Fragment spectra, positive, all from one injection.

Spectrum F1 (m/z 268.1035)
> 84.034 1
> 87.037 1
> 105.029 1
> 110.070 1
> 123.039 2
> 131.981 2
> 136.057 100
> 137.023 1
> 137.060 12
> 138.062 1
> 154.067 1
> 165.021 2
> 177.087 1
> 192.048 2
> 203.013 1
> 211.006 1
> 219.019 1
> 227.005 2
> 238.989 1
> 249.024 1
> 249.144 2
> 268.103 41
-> [M+H]+ of C10H13N5O4, probably Adenosine, Nc1ncnc2c1ncn2C1OC(CO)C(O)C1O. Class: Purine nucleosides. tR 0.4 min.
Candidates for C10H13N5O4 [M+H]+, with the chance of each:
- Adenosine, Nc1ncnc2c1ncn2C1OC(CO)C(O)C1O: 88%
- other: 12%

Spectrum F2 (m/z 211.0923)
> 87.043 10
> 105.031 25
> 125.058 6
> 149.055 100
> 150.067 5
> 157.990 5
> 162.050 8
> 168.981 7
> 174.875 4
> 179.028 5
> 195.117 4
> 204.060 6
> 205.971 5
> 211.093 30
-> Ion formula probably C9H16NaO4+. tR 0.5 min.
Peaks:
- 87.043 C4H7O2+ loss of C5H9NaO2
- 105.031 C5H6NaO+ loss of C4H10O3
- 149.055 C7H10NaO2+ loss of C2H6O2
- 211.093 C9H16NaO4+ precursor

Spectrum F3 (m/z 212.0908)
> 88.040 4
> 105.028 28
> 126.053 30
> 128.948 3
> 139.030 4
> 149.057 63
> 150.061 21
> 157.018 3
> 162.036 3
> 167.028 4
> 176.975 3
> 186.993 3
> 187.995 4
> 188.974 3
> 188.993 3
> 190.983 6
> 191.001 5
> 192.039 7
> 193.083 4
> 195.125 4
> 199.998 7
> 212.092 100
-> Ion formula probably C10H14NO4+. tR 0.5 min.

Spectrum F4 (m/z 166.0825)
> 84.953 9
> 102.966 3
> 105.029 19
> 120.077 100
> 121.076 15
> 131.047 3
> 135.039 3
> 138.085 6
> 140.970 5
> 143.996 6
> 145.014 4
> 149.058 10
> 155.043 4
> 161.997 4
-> Precursor loses CH2O2 to 120.077. Ranked ion formulas (unconfirmed): C4H12N3O4+ 0.62. Top candidate: [M+H]+ of C4H11N3O4. Under C4H12N3O4+: main product ions: 138.085 C3H12N3O3+, 120.077 C3H10N3O2+, 105.029 C2H5N2O3+. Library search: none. tR 0.6 min.

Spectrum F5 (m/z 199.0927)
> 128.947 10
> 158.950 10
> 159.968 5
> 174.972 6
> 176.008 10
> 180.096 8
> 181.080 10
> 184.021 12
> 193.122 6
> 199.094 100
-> Ion formula C8H16NaO4+; adduct and structure open. This ion alone may not settle the call. tR 1.1 min.

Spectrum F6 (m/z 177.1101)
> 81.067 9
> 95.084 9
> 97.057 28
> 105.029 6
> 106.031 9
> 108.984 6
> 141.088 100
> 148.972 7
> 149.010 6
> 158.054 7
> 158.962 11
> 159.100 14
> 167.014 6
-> Ion formula C8H17O4+; adduct and structure open. A better scan would help confirm this. tR 1.1 min.

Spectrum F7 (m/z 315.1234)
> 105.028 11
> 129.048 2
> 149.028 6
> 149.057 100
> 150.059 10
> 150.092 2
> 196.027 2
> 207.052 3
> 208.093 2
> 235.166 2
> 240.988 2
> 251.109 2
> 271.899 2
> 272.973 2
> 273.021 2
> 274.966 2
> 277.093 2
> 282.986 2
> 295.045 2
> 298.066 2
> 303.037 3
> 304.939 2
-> Ion formula probably C18H19O5+. A better scan would help confirm this. Some main peaks are unassigned, so the spectrum may be mixed. tR 1.2 min.

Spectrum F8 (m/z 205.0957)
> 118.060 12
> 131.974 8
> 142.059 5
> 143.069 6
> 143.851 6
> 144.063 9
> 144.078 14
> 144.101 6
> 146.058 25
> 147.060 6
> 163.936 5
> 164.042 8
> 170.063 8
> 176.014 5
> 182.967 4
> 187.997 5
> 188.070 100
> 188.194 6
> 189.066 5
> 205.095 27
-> [M+H]+ of C11H12N2O2, probably Tryptophan, NC(Cc1c[nH]c2ccccc12)C(=O)O. Class: Indoles and derivatives. tR 1.3 min.
Peaks:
- 146.058 C9H8NO+ loss of C2H5NO
- 188.070 C11H10NO2+ loss of NH3
- 189.066 C10H9N2O2+ loss of CH4
- 205.095 C11H13N2O2+ precursor
Candidates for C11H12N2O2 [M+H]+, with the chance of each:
- Tryptophan, NC(Cc1c[nH]c2ccccc12)C(=O)O: 89%
- other: 11%

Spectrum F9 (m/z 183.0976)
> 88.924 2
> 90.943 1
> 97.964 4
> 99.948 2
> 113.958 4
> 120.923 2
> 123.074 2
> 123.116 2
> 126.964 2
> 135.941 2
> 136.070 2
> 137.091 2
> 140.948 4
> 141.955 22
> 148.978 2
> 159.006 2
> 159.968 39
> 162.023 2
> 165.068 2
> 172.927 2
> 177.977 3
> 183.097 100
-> Likely inorganic or metal-containing ion. tR 1.4 min.

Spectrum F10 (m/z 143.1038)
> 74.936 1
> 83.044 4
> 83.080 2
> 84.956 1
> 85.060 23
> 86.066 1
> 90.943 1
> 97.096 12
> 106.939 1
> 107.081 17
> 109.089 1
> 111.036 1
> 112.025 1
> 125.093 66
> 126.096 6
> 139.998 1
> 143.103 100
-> Ion formula probably C6H16NaO2+. This ion alone may not settle the call. tR 1.5 min.
Peaks:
- 125.093 C6H14NaO+ loss of H2O
- 143.103 C6H16NaO2+ precursor

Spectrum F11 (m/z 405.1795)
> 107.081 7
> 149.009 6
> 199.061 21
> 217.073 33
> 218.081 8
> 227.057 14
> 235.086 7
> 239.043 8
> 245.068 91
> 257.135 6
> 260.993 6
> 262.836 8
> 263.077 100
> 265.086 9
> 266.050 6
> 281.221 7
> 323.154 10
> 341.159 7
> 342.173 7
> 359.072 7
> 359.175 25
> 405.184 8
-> Ion formula probably C24H25N2O4+. A better scan would help confirm this. tR 1.5 min.
Peaks:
- 107.081 C3H11N2O2+
- 217.073 C15H9N2+ loss of C9H16O4
- 218.081 C12H12NO3+ loss of C12H13NO
- 235.086 C15H11N2O+ loss of C9H14O3
- 239.043 C13H7N2O3+ loss of C11H18O
- 265.086 C17H13O3+ loss of C7H12N2O
- 323.154 C23H19N2+ loss of CH6O4
- 359.175 C23H23N2O2+ loss of CH2O2

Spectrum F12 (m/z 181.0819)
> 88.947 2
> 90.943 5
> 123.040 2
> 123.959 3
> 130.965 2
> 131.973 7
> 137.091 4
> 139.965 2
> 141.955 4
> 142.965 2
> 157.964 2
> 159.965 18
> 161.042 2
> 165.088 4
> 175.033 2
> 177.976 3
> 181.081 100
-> Likely inorganic or metal-containing ion. A better scan would help confirm this. tR 1.7 min.

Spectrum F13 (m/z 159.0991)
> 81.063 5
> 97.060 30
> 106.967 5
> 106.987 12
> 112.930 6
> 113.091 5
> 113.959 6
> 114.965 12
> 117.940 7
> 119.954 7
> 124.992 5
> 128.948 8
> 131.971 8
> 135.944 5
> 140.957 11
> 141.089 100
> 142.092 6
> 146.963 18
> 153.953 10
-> Ion formula probably C6H16NaO3+. This ion alone may not settle the call. tR 1.7 min.
Peaks:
- 97.060 C4H10NaO+ loss of C2H6O2
- 141.089 C6H14NaO2+ loss of H2O

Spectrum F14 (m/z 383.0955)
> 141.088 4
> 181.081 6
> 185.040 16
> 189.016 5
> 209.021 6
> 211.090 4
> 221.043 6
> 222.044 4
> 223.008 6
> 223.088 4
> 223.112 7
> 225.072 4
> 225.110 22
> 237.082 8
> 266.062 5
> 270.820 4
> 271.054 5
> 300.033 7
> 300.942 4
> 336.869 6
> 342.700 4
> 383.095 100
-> Ion formula probably C15H20NaO10+. A better scan would help confirm this. tR 1.8 min.
Peaks:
- 141.088 C6H14NaO2+
- 181.081 C8H14NaO3+
- 223.008 C6H7O9+ loss of C9H13NaO
- 383.095 C15H20NaO10+ precursor

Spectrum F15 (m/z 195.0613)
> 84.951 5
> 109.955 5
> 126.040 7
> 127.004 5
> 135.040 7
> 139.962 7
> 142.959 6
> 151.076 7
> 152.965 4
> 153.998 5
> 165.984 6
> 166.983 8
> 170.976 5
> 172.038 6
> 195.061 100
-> Ion formula probably C8H12NaO4+. A better scan would help confirm this. tR 1.9 min.

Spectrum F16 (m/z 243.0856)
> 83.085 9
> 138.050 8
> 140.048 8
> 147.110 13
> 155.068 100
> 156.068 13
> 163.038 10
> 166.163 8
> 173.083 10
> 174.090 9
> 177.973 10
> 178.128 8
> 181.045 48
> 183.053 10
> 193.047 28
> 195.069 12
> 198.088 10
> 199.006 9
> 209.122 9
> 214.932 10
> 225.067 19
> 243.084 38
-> Ion formula C11H15O6+; adduct and structure open. A better scan would help confirm this. tR 1.9 min.
Peaks:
- 83.085 C6H11+ loss of C5H4O6
- 155.068 C8H11O3+ loss of C3H4O3
- 163.038 C9H7O3+ loss of C2H8O3
- 193.047 C10H9O4+ loss of CH6O2
- 243.084 C11H15O6+ precursor
Candidates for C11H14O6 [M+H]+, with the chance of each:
- 2,3-dihydroxy-1-(4-hydroxy-3,5-dimethoxyphenyl)propan-1-one, COc1cc(C(=O)C(O)CO)cc(OC)c1O: 7%
- 3,3-dihydroxy-1-(4-hydroxy-3,5-dimethoxyphenyl)propan-1-one, COc1cc(C(=O)CC(O)O)cc(OC)c1O: 3%
- COC1=CC(C(C)=O)(C(=O)O)CC(OC)=C1O: 3%
- other: 87%

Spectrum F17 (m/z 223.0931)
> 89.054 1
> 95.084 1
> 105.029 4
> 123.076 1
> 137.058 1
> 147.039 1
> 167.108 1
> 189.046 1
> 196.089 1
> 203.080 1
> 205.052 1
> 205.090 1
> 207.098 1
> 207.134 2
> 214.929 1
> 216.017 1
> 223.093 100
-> Ion formula probably C10H16NaO4+. A better scan would help confirm this. tR 2.1 min.

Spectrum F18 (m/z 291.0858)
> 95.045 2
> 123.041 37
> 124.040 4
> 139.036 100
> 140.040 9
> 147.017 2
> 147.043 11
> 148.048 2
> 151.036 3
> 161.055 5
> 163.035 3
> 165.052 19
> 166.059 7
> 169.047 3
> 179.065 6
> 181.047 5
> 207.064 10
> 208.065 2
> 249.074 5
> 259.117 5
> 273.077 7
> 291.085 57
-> Ion formula C15H15O6+; adduct and structure open. A better scan would help confirm this. Some main peaks are unassigned, so the spectrum may be mixed. tR 2.1 min.

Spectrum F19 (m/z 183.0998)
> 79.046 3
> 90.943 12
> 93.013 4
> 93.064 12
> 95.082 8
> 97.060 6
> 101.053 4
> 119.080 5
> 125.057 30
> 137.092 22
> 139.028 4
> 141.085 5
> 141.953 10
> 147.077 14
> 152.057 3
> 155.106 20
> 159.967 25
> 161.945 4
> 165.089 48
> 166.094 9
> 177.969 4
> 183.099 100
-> Ion formula C10H15O3+; adduct and structure open. A better scan would help confirm this. tR 2.1 min.

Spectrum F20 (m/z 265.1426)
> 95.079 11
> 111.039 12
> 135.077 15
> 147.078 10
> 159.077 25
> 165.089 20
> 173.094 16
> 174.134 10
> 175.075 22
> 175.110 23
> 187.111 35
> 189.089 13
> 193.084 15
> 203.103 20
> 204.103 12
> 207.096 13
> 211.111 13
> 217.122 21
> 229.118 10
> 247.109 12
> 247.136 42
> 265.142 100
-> Ion C15H21O4+, likely [M+H]+ of C15H20O4; structure open. tR 2.2 min.

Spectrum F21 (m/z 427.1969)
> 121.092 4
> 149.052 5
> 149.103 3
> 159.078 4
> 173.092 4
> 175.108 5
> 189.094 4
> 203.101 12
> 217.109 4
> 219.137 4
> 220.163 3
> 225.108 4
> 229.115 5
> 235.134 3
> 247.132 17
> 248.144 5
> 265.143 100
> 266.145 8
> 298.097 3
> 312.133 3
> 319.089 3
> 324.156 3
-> Ion formula probably C21H31O9+. A better scan would help confirm this. tR 2.2 min.
Peaks:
- 247.132 C15H19O3+ loss of C6H12O6
- 265.143 C15H21O4+ loss of C6H10O5

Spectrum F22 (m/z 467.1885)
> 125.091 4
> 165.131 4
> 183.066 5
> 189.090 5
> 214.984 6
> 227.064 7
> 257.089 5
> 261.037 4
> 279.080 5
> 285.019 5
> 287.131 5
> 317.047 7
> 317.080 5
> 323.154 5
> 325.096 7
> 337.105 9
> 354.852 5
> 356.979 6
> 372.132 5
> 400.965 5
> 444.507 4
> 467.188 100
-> Ion formula probably C21H32NaO10+. This ion alone may not settle the call. tR 2.2 min.

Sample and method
Organism: Homo sapiens
Acquired on: maXis
Study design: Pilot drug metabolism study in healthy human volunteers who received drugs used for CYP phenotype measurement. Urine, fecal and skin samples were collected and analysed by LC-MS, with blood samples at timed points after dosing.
Material: skin
Clinical group: healthy
Project: DrugMetabolism
